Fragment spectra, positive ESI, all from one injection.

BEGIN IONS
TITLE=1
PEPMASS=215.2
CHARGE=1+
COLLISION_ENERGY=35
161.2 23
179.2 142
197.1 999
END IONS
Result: Best ion formula, uncertain: C12H23O3+. The call may need more than this one scan. Elutes at 1949 s.

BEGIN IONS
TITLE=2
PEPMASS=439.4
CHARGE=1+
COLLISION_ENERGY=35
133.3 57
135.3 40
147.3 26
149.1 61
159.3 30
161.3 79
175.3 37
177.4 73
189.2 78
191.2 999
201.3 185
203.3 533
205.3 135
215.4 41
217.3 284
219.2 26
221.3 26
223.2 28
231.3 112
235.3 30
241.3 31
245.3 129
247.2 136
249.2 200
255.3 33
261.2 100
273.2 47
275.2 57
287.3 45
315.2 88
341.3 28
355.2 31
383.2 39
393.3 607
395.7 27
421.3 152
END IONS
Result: Best ion formula, uncertain: C30H47O2+. The call may need more than this one scan. Elutes at 1847 s.

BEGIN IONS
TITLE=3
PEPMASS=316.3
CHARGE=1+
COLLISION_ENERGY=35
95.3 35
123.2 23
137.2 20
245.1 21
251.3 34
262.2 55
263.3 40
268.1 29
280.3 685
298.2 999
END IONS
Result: Best ion formula, uncertain: C18H38NO3+. The call may need more than this one scan. Elutes at 1973 s.

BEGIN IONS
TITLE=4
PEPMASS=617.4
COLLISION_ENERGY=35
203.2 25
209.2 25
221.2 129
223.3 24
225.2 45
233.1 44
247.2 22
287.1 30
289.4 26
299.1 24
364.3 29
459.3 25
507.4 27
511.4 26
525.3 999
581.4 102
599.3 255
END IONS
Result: Best ion formula, uncertain: C40H57O5+. The call may need more than this one scan. Elutes at 2146 s.

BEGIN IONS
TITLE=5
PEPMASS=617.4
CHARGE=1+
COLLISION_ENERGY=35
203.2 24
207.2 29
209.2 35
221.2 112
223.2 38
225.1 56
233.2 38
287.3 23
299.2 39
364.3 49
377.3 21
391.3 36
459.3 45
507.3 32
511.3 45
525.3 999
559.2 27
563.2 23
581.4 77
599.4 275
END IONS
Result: Best ion formula, uncertain: C40H57O5+. The call may need more than this one scan. Elutes at 2147 s.

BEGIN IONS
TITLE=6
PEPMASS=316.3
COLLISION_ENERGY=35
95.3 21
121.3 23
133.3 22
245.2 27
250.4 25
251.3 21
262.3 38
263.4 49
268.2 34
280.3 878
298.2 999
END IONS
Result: Best ion formula, uncertain: C18H38NO3+. The call may need more than this one scan. Elutes at 1950 s.

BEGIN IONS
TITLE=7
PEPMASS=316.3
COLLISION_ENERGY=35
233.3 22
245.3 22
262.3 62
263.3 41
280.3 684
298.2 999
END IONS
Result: Best ion formula, uncertain: C18H38NO3+. The call may need more than this one scan. Elutes at 1968 s.

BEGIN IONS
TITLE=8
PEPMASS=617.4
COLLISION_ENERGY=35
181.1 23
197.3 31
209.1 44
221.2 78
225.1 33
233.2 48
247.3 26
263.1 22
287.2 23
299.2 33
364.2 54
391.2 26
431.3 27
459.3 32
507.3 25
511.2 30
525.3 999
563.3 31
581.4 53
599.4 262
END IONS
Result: Best ion formula, uncertain: C40H57O5+. The call may need more than this one scan. Elutes at 2104 s.

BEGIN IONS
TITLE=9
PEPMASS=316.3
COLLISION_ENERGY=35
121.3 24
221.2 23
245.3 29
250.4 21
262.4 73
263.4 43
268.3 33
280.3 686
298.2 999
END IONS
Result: Best ion formula, uncertain: C18H38NO3+. The call may need more than this one scan. Elutes at 1948 s.

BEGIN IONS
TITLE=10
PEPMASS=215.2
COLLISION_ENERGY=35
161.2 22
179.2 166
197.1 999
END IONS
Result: Best ion formula, uncertain: C12H23O3+. The call may need more than this one scan. Elutes at 1951 s.

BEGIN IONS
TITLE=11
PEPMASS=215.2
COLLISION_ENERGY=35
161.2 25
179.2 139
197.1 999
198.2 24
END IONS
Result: Best ion formula, uncertain: C12H23O3+. The call may need more than this one scan. Elutes at 1939 s.

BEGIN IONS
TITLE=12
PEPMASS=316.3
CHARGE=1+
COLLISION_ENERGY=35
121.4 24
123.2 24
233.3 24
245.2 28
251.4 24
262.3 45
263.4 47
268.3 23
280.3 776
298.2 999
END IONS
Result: Best ion formula, uncertain: C18H38NO3+. The call may need more than this one scan. Elutes at 1969 s.

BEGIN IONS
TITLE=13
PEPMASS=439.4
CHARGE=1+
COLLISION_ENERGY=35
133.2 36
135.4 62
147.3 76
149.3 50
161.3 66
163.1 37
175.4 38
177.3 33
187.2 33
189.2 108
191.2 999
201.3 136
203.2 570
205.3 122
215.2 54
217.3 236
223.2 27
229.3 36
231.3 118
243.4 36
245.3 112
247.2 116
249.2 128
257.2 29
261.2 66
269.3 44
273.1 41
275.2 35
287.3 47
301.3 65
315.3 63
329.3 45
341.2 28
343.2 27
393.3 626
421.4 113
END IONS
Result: Best ion formula, uncertain: C30H47O2+. The call may need more than this one scan. Elutes at 1844 s.

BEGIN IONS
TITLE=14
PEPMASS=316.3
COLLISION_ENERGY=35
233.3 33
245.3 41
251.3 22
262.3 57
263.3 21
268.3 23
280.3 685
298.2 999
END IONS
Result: Best ion formula, uncertain: C18H38NO3+. The call may need more than this one scan. Elutes at 1976 s.

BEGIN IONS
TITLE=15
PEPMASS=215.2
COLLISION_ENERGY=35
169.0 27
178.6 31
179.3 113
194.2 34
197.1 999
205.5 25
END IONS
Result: Best ion formula, uncertain: C12H23O3+. The call may need more than this one scan. Elutes at 1954 s.

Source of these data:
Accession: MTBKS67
